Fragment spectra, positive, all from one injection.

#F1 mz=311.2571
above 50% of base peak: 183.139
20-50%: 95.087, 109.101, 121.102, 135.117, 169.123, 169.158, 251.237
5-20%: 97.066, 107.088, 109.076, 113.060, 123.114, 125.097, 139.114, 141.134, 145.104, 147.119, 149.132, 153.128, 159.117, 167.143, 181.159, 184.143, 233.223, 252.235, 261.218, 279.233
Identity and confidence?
A weak lead: FA 18:2;O methyl ester, C19H34O3, [M+H]+. Eluted at 7.2 min.
Annotated peaks: 97.066 C6H9O+; 109.101 C8H13+; 113.060 C6H9O2+; 121.102 C9H13+; 125.097 C8H13O+; 135.117 C10H15+; 149.132 C11H17+; 153.128 C10H17O+; 159.117 C12H15+; 167.143 C11H19O+; 169.123 C10H17O2+; 169.158 C11H21O+; 181.159 C12H21O+; 183.139 C11H19O2+; 251.237 C17H31O+; 279.233 C18H31O2+

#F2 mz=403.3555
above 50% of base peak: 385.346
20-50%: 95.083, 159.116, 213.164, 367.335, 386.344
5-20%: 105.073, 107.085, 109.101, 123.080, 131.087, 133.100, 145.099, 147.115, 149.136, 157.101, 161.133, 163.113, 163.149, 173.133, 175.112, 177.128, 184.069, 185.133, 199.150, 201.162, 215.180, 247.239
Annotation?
Likely formula C27H46O2 ([M+H]+, ion C27H47O2+). Eluted at 7.2 min.
Annotated peaks: 107.085 C8H11+; 109.101 C8H13+; 123.080 C8H11O+; 131.087 C10H11+; 133.100 C10H13+; 157.101 C12H13+; 159.116 C12H15+; 161.133 C12H17+; 163.113 C11H15O+; 163.149 C12H19+; 173.133 C13H17+; 175.112 C12H15O+; 177.128 C12H17O+; 185.133 C14H17+; 199.150 C15H19+; 213.164 C16H21+; 215.180 C16H23+; 367.335 C27H43+; 385.346 C27H45O+
Candidates for C27H46O2 [M+H]+, with the chance of each: CC(C)CCCC(C)C1CCC2C3CC4OC45CC(O)CCC5(C)C3CCC12C, p=14%; 4beta-hydroxy-cholesterol (LMST01010014), CC(C)CCCC(C)C1CCC2C3CC=C4C(O)C(O)CCC4(C)C3CCC12C, p=11%; CC(C)CCCC(C)C1CCC2C3CC(O)C4(C)CC(O)CCC4=C3CCC12C, p=8%; 5Alpha-Cholestan-3Beta-Ol-6-One, CC(C)CCCC(C)C1CCC2C3CC(=O)C4CC(O)CCC4(C)C3CCC12C, p=6%; CC(C)CCCC(C)C1CCC2C3CC=C4CC(O)CCC4(C)C3C(O)CC12C, p=5%; something else, p=56%

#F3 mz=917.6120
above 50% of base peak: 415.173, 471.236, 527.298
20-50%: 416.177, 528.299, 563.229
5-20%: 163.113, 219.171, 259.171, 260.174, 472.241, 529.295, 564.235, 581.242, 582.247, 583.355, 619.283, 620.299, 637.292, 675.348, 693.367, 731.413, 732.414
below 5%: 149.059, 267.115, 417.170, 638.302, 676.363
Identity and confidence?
[M+H]+ of C56H84O10; best candidate, uncertain: CC(C)(C)c1cc(CCC(=O)OCC(CO)(COC(=O)CCc2cc(C(C)(C)C)c(O)c(C(C)(C)C)c2)COC(=O)CCc2cc(C(C)(C)C)c(O)c(C(C)(C)C)c2)cc(C(C)(C)C)c1O. This scan alone may not settle the call. Eluted at 8.6 min.
Annotated peaks: 149.059 C9H9O2+; 163.113 C11H15O+; 259.171 C17H23O2+; 267.115 C21H15+; 417.170 C26H25O5+; 527.298 C31H43O7+; 529.295 C34H41O5+; 563.229 C32H35O9+; 581.242 C32H37O10+; 675.348 C40H51O9+; 693.367 C40H53O10+; 731.413 C44H59O9+
Candidates for C56H84O10 [M+H]+, with the chance of each: CC(C)(C)c1cc(CCC(=O)OCC(CO)(COC(=O)CCc2cc(C(C)(C)C)c(O)c(C(C)(C)C)c2)COC(=O)CCc2cc(C(C)(C)C)c(O)c(C(C)(C)C)c2)cc(C(C)(C)C)c1O, p=68%; something else, p=32%

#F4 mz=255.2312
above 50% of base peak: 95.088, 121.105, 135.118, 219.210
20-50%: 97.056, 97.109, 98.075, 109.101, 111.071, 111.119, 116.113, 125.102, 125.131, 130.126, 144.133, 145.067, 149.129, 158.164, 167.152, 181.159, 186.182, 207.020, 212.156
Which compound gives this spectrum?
The ion is C16H31O2+. Much of the strong signal is not assigned to this ion. Eluted at 7.1 min.

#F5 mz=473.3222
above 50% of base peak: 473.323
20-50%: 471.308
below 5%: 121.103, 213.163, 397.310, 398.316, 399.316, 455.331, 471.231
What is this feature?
The ion is C27H46NaO5+. Eluted at 5.8 min.

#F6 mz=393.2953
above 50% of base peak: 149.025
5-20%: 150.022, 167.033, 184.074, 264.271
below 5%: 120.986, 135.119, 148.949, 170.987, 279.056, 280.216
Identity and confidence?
Likely formula C22H42O4 ([M+Na]+, ion C22H42NaO4+). Eluted at 8.2 min.

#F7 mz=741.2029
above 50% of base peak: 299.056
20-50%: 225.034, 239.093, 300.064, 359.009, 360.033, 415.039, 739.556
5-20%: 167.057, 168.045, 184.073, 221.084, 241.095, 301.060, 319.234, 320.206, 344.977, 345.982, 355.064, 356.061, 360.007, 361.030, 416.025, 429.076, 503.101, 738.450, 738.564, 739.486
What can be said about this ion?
Likely siloxane background ion. This scan alone may not settle the call. Eluted at 8.9 min.

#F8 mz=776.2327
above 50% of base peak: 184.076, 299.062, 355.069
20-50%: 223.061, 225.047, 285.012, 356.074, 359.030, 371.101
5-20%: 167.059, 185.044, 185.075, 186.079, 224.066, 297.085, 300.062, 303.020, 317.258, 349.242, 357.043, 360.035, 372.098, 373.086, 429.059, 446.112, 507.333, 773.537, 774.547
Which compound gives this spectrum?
Likely siloxane background ion. Eluted at 8.9 min.

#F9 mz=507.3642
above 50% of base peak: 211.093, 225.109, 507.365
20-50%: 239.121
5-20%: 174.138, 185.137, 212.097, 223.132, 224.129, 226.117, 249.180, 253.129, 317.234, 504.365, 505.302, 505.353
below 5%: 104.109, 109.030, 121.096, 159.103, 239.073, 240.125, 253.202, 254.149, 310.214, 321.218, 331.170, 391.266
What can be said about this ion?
Best ion formula, uncertain: C28H52NaO6+. Eluted at 8.0 min.
Annotated peaks: 109.030 C6H5O2+; 159.103 C8H15O3+; 211.093 C9H16NaO4+; 225.109 C10H18NaO4+; 317.234 C17H33O5+; 507.365 C28H52NaO6+ precursor

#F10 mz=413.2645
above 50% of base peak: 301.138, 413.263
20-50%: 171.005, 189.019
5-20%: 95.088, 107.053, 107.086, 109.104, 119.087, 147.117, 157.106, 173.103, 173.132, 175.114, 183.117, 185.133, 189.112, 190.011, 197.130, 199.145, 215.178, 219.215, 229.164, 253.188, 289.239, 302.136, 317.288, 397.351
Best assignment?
Best ion formula, uncertain: C24H38NaO4+. Eluted at 8.2 min.

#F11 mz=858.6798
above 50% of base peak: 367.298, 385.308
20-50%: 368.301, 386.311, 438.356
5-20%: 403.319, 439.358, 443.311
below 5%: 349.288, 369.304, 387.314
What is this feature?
Best ion formula, uncertain: C52H92NO8+. Another ion of the same compound would help confirm this. Eluted at 5.7 min.
Annotated peaks: 367.298 C26H39O+; 385.308 C26H41O2+; 403.319 C26H43O3+; 438.356 C26H48NO4+; 443.311 C28H43O4+

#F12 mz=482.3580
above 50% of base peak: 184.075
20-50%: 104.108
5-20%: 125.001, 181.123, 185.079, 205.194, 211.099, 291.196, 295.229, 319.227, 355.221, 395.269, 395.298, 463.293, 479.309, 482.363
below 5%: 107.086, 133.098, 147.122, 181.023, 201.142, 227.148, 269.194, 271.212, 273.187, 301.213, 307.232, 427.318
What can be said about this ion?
The ion is C24H53NO6P+. This scan alone may not settle the call. Eluted at 6.2 min.

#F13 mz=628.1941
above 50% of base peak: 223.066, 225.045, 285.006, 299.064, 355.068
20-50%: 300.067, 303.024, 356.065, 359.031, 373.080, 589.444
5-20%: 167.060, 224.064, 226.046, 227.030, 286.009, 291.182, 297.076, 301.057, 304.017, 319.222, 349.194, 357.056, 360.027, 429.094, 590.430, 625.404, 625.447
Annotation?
Likely siloxane background ion. This scan alone may not settle the call. Eluted at 8.1 min.

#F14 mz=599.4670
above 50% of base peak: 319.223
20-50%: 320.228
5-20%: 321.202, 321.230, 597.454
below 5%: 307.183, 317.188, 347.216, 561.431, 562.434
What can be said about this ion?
Likely formula C36H64O5 ([M+Na]+, ion C36H64NaO5+). Eluted at 8.9 min.
Annotated peaks: 319.223 C18H32NaO3+; 321.202 C17H30NaO4+

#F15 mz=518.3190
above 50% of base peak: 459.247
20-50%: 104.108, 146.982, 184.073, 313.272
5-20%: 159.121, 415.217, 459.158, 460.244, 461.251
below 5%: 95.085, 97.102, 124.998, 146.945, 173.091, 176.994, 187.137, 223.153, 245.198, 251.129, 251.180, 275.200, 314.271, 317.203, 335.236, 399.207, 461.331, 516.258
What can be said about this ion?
Probably LPC 16:0, C24H50NO7P, as [M+Na]+. Eluted at 5.9 min.
Annotated peaks: 104.108 C5H14NO+; 146.982 C2H5NaO4P+; 251.180 C19H23+; 313.272 C19H37O3+; 314.271 C18H36NO3+; 459.247 C21H41NaO7P+; 460.244 C20H40NNaO7P+

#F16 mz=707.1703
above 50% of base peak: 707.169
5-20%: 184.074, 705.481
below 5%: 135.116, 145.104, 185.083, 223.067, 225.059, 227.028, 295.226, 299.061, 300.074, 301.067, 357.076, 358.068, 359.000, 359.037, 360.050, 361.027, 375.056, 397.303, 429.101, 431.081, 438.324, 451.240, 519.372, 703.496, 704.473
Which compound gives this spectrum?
Likely siloxane background ion. This scan alone may not settle the call. Eluted at 8.5 min.

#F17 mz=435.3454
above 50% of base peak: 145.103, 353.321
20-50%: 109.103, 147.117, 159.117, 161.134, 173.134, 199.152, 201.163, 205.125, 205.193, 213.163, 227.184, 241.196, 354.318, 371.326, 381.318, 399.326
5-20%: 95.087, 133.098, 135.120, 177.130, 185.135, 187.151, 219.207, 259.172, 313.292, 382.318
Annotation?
Likely formula C27H46O4 ([M+H]+, ion C27H47O4+). Eluted at 7.5 min.
Annotated peaks: 95.087 C7H11+; 145.103 C11H13+; 147.117 C11H15+; 159.117 C12H15+; 161.134 C12H17+; 173.134 C13H17+; 201.163 C15H21+; 205.193 C15H25+; 213.163 C16H21+; 313.292 C23H37+; 353.321 C26H41+; 381.318 C27H41O+; 399.326 C27H43O2+

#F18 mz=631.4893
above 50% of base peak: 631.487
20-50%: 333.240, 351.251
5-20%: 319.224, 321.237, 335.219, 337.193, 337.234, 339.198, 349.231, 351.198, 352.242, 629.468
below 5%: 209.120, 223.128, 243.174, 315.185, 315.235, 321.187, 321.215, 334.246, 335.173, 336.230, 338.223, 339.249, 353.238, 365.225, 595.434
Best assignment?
Best ion formula, uncertain: C37H68NaO6+. This scan alone may not settle the call. Eluted at 8.7 min.
Annotated peaks: 315.235 C21H31O2+; 321.237 C18H34NaO3+; 337.234 C18H34NaO4+; 339.249 C18H36NaO4+; 631.487 C37H68NaO6+ precursor

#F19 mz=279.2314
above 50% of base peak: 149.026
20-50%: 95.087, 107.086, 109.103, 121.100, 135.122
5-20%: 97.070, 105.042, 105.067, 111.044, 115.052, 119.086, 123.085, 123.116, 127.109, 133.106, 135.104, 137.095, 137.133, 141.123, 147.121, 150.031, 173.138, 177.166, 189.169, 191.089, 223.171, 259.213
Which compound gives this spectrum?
Best ion formula, uncertain: C18H31O2+. Much of the strong signal is not assigned to this ion. Eluted at 6.4 min.

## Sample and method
Source given for the study: animalia
Instrument: maXis
Preparation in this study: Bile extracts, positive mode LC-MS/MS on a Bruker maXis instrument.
Method: positive mode LC-MS/MS, maXis
Material: bile
Dataset: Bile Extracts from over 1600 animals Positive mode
Keywords: Bile Acids, Animals, Bile Salts
MassIVE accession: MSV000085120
